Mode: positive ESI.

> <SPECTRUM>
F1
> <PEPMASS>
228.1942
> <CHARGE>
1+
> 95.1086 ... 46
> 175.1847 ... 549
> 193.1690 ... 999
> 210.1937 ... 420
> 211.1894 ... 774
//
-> Tentative composition C13H26NO2+. A better scan would help confirm this. Some main peaks are unassigned, so the spectrum may be mixed. tR 665 s.

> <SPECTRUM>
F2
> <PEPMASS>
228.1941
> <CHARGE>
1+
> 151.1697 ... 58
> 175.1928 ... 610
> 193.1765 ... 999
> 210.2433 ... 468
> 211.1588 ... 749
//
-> Tentative composition C13H26NO2+. A better scan would help confirm this. Some main peaks are unassigned, so the spectrum may be mixed. tR 666 s.

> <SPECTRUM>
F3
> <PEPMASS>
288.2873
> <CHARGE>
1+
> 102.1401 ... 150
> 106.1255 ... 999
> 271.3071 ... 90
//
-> Tentative composition C17H38NO2+. A better scan would help confirm this. Some main peaks are unassigned, so the spectrum may be mixed. tR 664 s.

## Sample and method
Source: Homo sapiens
Acquired on: LTQ Orbitrap Velos (Thermo Scientific)
Material: maternal plasma
Project: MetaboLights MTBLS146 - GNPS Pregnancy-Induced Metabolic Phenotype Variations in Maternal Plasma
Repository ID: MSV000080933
